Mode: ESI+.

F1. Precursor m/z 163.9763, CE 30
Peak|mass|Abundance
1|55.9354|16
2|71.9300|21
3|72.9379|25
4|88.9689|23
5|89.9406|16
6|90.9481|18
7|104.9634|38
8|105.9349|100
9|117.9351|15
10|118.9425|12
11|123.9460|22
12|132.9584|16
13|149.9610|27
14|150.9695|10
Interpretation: Reads as inorganic or metal-containing ion. Estimated probability 0.80. Observed at 390 s.

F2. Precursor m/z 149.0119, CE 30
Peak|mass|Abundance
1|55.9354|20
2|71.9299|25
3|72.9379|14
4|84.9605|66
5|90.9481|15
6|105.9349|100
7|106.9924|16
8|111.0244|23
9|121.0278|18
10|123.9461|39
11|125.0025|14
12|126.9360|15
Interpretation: Reads as inorganic or metal-containing ion. Estimated probability 0.80. Observed at 390 s.

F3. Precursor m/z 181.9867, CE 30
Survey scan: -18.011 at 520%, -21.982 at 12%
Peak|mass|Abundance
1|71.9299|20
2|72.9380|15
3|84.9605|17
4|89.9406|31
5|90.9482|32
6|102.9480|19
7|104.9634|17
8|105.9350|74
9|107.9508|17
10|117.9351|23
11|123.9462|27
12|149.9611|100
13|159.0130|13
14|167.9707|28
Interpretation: Reads as inorganic or metal-containing ion. Estimated probability 0.80. Observed at 390 s.

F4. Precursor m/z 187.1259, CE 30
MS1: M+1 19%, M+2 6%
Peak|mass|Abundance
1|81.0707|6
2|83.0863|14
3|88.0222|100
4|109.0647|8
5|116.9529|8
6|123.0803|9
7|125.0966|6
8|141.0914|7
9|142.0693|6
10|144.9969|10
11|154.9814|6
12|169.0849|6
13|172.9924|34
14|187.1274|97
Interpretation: Ion C9H19N2S+, likely [M+H]+ of C9H18N2S; structure open. Estimated probability 0.73. Observed at 390 s.
Assigned peaks: 187.1274: C9H19N2S+ (precursor); 142.0693: C7H12NS+ loss of C2H7N; 88.0222: C3H6NS+ loss of C6H13N; 83.0863: C6H11+; 81.0707: C6H9+
Ranked candidates for C9H18N2S [M+H]+: 3-cyclohexyl-1,1-dimethylthiourea, CN(C)C(=S)NC1CCCCC1 0.45; something else 0.55

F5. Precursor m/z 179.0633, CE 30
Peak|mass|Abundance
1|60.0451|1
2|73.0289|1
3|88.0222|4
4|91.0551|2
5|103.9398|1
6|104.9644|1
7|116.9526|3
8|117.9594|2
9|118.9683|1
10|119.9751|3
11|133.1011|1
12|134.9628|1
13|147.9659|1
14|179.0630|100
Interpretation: Reads as inorganic or metal-containing ion. This scan alone may not settle the call. Estimated probability 0.78. Observed at 390 s.

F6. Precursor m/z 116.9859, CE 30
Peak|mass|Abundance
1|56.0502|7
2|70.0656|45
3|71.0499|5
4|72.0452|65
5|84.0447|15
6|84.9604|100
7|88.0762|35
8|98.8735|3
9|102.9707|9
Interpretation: Neutral losses: CH4O to 84.9604. Observed at 390 s.

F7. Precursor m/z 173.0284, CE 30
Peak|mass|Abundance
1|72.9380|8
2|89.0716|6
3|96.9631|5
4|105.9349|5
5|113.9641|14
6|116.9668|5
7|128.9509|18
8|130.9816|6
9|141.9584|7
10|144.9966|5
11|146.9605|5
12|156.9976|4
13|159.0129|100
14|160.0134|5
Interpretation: Reads as inorganic or metal-containing ion. Estimated probability 0.80. Observed at 391 s.

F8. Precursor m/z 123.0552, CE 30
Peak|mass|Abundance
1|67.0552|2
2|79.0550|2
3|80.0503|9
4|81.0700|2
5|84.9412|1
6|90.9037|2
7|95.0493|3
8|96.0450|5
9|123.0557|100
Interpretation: Likely Nicotinamide, NC(=O)c1cccnc1 or a close isomer (C6H6N2O, [M+H]+). Likely class: Pyridines and derivatives. Estimated probability 0.72. Observed at 391 s.
Assigned peaks: 123.0557: C6H7N2O+ (precursor); 96.0450: C5H6NO+ loss of HCN; 80.0503: C5H6N+ loss of HNCO; 67.0552: C5H7+ loss of CN2O
Ranked candidates for C6H6N2O [M+H]+: Nicotinamide, NC(=O)c1cccnc1 0.44; Isonicotinamide, NC(=O)c1ccncc1 0.05; something else 0.51

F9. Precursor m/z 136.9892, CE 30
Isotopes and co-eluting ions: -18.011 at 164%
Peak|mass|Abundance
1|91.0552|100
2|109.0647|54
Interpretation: Reads as iron adduct ion (FeC2H9O3+). This scan alone may not settle the call. Estimated probability 0.93. Observed at 391 s.

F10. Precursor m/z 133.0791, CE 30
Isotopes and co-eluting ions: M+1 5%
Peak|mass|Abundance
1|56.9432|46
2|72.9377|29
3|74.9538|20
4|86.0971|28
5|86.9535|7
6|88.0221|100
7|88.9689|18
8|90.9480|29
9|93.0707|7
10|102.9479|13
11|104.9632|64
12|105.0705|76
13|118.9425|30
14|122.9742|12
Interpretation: Ion formula probably C5H13N2S+. Some main peaks are unassigned, so the spectrum may be mixed. Observed at 391 s.

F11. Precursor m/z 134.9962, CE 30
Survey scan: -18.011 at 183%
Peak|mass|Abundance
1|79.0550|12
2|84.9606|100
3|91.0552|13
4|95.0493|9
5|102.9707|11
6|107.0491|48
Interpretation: Neutral losses: CH4O to 102.9707. Observed at 391 s.

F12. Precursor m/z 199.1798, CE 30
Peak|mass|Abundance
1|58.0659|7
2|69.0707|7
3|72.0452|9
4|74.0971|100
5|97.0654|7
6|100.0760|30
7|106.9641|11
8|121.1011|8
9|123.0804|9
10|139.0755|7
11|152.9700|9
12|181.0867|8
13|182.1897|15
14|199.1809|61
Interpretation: Ion C11H23N2O+, likely [M+H]+ of C11H22N2O; structure open. Likely class: Organic carbonic acids and derivatives. Estimated probability 0.88. Observed at 392 s.
Assigned peaks: 199.1809: C11H23N2O+ (precursor); 121.1011: C9H13+ loss of C2H10N2O; 100.0760: C5H10NO+ loss of C6H13N; 97.0654: C6H9O+; 74.0971: C4H12N+; 72.0452: C3H6NO+; 69.0707: C5H9+; 58.0659: C3H8N+
Ranked candidates for C11H22N2O [M+H]+: 3-cyclohexyl-1,1-diethylurea, CCN(CC)C(=O)NC1CCCCC1 0.42; 3-(cyclopentylmethyl)-1,1-diethylurea, CCN(CC)C(=O)NCC1CCCC1 0.06; something else 0.52

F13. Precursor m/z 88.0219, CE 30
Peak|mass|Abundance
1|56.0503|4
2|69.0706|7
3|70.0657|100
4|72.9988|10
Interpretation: Not annotated. Observed at 392 s.

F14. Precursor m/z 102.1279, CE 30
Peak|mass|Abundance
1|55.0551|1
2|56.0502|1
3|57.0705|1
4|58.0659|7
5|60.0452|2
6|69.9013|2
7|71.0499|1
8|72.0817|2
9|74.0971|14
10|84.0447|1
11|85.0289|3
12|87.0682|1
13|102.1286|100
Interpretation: [M+H]+ of C6H15N; best candidate, uncertain: Triethylamine, CCN(CC)CC. Likely class: Organonitrogen compounds. Estimated probability 0.54. Observed at 392 s.
Assigned peaks: 102.1286: C6H16N+ (precursor); 74.0971: C4H12N+ loss of C2H4; 72.0817: C4H10N+ loss of C2H6; 58.0659: C3H8N+ loss of C3H8; 57.0705: C4H9+ loss of C2H7N; 55.0551: C4H7+ loss of C2H9N
Ranked candidates for C6H15N [M+H]+: Triethylamine, CCN(CC)CC 0.54; something else 0.46

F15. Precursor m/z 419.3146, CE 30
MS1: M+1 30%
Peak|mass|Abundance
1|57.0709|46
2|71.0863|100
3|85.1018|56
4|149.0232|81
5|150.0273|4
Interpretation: By mass alone: 85.1018 C6H13+, 71.0863 C5H11+. Observed at 393 s.

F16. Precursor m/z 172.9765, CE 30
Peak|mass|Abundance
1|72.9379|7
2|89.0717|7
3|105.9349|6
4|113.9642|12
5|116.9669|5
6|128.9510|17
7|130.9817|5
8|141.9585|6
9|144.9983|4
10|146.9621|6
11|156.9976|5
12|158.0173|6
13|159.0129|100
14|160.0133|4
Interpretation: Reads as inorganic or metal-containing ion. Estimated probability 0.80. Observed at 393 s.

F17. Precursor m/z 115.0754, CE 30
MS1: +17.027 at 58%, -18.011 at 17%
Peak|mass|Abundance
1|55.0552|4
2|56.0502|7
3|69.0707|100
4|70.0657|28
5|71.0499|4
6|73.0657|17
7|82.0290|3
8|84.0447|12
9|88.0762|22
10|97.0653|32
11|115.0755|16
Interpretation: Neutral losses: H2O to 97.0653, C2H2O to 73.0657, CH2O2 to 69.0707. By mass alone: 97.0653 C6H9O+, 84.0447 C4H6NO+, 70.0657 C4H8N+, 56.0502 C3H6N+. Possible markers: 70.0657 (proline immonium). Observed at 393 s.

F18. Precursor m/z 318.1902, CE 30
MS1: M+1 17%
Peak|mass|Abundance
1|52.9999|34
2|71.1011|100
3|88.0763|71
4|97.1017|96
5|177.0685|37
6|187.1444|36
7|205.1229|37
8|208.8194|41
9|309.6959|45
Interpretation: Ion formula probably C15H28NO6+. This scan alone may not settle the call. Some main peaks are unassigned, so the spectrum may be mixed. Observed at 393 s.

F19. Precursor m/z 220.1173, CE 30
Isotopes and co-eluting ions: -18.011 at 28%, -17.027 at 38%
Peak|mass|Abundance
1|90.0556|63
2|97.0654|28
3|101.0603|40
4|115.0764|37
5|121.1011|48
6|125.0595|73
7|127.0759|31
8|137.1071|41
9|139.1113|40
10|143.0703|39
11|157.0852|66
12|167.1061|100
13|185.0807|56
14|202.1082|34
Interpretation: Ion formula C9H18NO5+; adduct and structure open. Estimated probability 0.99. Observed at 394 s.
Assigned peaks: 202.1082: C9H16NO4+ loss of H2O; 185.0807: C9H13O4+ loss of H2O + NH3; 143.0703: C7H11O3+ loss of C2H7NO2; 127.0759: C7H11O2+ loss of C2H7NO3; 125.0595: C7H9O2+ loss of C2H9NO3; 115.0764: C6H11O2+; 101.0603: C5H9O2+; 97.0654: C6H9O+

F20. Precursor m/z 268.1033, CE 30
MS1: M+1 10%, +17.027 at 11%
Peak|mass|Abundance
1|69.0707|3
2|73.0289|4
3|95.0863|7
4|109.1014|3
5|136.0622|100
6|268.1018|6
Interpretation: Likely Adenosine, Nc1ncnc2c1ncn2C1OC(CO)C(O)C1O or a close isomer (C10H13N5O4, [M+H]+). Likely class: Purine nucleosides. Estimated probability 0.80. Observed at 394 s.
Assigned peaks: 268.1018: C10H14N5O4+ (precursor); 136.0622: C5H6N5+; 95.0863: C7H11+
Ranked candidates for C10H13N5O4 [M+H]+: Adenosine, Nc1ncnc2c1ncn2C1OC(CO)C(O)C1O 0.40; something else 0.60

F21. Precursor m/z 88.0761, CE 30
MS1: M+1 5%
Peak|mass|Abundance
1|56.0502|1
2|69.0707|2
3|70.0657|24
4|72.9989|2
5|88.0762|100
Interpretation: Ion formula C4H10NO+; adduct and structure open. Estimated probability 0.92. Observed at 395 s.
Assigned peaks: 88.0762: C4H10NO+ (precursor); 70.0657: C4H8N+ loss of H2O
Ranked candidates: Diethanolamine, OCCNCCO as [M+H-H2O]+ 0.28; 1,2-dimethylaziridin-2-ol, CN1CC1(C)O as [M+H]+ 0.05; 2-(1-Aziridinyl)ethanol, OCCN1CC1 as [M+H]+ 0.04; something else 0.63

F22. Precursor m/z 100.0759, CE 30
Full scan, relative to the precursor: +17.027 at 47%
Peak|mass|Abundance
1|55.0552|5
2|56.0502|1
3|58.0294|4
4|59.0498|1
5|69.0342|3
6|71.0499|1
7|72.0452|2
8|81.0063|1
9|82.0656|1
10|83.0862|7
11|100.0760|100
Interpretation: Ion formula probably C5H10NO+. Estimated probability 0.85. Observed at 396 s.
Assigned peaks: 100.0760: C5H10NO+ (precursor); 82.0656: C5H8N+ loss of H2O; 72.0452: C3H6NO+ loss of C2H4; 71.0499: C4H7O+ loss of CH3N; 69.0342: C4H5O+ loss of CH5N; 59.0498: C3H7O+ loss of C2H3N; 58.0294: C2H4NO+ loss of C3H6; 56.0502: C3H6N+ loss of C2H4O; 55.0552: C4H7+ loss of CH3NO

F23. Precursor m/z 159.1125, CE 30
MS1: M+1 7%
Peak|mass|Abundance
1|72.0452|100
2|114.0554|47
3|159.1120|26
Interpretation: [M+H]+ of C7H14N2O2; a weak lead is N,N-dimethylmorpholine-4-carboxamide, CN(C)C(=O)N1CCOCC1 or something close to it. Estimated probability 0.51. Observed at 396 s.
Assigned peaks: 159.1120: C7H15N2O2+ (precursor); 114.0554: C5H8NO2+ loss of C2H7N; 72.0452: C3H6NO+ loss of C4H9NO
Ranked candidates for C7H14N2O2 [M+H]+: N,N-dimethylmorpholine-4-carboxamide, CN(C)C(=O)N1CCOCC1 0.40; something else 0.60

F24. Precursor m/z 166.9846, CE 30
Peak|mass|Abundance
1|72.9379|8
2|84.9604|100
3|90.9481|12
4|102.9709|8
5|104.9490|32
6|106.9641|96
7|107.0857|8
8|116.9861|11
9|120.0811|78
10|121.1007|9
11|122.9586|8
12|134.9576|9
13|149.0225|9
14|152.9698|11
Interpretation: Reads as inorganic or metal-containing ion. Estimated probability 0.80. Observed at 397 s.

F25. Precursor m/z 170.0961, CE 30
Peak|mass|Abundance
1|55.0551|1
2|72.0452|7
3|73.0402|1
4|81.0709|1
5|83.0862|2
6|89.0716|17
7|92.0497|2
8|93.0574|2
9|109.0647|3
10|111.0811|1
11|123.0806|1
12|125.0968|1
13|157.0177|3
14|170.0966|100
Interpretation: Ion formula C12H12N+; adduct and structure open. Observed at 397 s.

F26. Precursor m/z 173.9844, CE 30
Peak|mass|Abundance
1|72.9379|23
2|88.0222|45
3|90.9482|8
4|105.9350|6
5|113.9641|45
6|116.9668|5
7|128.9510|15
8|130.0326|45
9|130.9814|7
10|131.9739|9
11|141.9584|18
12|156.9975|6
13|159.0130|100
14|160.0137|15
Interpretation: Reads as inorganic or metal-containing ion. Estimated probability 0.80. Observed at 397 s.

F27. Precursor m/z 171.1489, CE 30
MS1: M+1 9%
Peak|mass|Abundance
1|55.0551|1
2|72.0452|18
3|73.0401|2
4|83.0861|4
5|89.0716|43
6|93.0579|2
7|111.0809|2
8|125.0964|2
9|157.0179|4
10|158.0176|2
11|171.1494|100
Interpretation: [M+H]+ of C9H18N2O; best candidate, uncertain: 3-Cyclohexyl-1,1-dimethylurea, CN(C)C(=O)NC1CCCCC1. Estimated probability 0.65. Observed at 397 s.
Assigned peaks: 171.1494: C9H19N2O+ (precursor); 125.0964: C8H13O+ loss of CH6N2; 111.0809: C7H11O+ loss of C2H8N2; 89.0716: C3H9N2O+ loss of C6H10; 83.0861: C6H11+ loss of C3H8N2O; 72.0452: C3H6NO+ loss of C6H13N
Ranked candidates for C9H18N2O [M+H]+: 3-Cyclohexyl-1,1-dimethylurea, CN(C)C(=O)NC1CCCCC1 0.65; something else 0.35

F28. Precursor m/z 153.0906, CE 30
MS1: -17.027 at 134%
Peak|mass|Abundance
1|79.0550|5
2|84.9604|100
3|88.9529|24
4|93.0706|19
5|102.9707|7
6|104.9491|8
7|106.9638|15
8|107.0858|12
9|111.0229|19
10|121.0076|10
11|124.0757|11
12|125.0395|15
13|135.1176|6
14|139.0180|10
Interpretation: Ion C9H13O2+, likely [M+H]+ of C9H12O2; structure open. Some main peaks are unassigned, so the spectrum may be mixed. Observed at 398 s.

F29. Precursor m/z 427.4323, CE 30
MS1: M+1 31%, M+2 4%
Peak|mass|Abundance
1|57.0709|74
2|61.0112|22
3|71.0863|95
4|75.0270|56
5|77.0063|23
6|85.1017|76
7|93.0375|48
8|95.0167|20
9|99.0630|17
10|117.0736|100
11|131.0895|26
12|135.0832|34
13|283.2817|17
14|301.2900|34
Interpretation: By mass alone: 85.1017 C6H13+, 71.0863 C5H11+. Observed at 398 s.

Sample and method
Organism or sample type: Homo sapiens
MS platform: Agilent 6545 QTOF
Material: breast cancer cells
Strain: MDA-MB-231
Genotype: control (empty vector)
Extract: 80% methanol
Sample: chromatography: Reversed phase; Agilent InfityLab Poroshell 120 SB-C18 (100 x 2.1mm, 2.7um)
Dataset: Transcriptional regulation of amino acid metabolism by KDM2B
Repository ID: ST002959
